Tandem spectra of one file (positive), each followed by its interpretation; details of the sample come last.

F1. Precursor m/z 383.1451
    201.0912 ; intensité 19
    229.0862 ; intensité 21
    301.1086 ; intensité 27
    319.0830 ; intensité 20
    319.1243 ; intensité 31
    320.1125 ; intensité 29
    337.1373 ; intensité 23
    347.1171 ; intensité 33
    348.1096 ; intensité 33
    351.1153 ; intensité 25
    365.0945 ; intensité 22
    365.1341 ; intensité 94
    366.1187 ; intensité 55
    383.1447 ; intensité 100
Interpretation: Tentative composition C17H23N2O8+. This scan alone may not settle the call. RT 149 s.
Assigned peaks: 201.0912: C13H13O2+ loss of C4H10N2O6 | 229.0862: C14H13O3+ loss of C3H10N2O5 | 319.0830: C16H15O7+ loss of CH8N2O | 348.1096: C17H18NO7+ loss of H2O + NH3 | 366.1187: C17H20NO8+ loss of NH3 | 383.1447: precursor

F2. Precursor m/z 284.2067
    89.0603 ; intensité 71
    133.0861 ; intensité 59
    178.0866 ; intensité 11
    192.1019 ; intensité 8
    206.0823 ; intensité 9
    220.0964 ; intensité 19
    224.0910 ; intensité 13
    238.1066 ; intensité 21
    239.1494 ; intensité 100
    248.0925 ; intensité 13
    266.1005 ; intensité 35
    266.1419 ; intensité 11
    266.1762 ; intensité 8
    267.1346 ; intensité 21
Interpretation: C12H30NO6+; most likely C12H26O6 as [M+NH4]+. No structure assigned. Likely class: Organooxygen compounds. RT 148 s.
Structure candidates for C12H26O6 [M+NH4]+, most likely first: 3,6,9,12,15-Pentaoxaheptadecan-1-ol, CCOCCOCCOCCOCCOCCO: 41% | none of these: 59%
Assigned peaks: 89.0603: C4H9O2+ loss of C8H21NO4 | 133.0861: C6H13O3+ loss of C6H17NO3 | 239.1494: C10H23O6+ loss of C2H7N

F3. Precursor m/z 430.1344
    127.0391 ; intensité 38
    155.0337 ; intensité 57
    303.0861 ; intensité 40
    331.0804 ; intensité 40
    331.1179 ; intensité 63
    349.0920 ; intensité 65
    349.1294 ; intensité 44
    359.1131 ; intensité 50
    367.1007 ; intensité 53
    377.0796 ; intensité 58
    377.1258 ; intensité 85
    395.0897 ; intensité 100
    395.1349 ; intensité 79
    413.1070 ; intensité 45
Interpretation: Ion formula C18H24NO11+; adduct and structure open. This scan alone may not settle the call. RT 151 s.

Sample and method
Source given for the study: environmental samples
MS platform: Q Exactive
Preparation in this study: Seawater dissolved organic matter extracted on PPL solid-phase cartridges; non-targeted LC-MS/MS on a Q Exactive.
Extract: PPL solid-phase extraction
Setting: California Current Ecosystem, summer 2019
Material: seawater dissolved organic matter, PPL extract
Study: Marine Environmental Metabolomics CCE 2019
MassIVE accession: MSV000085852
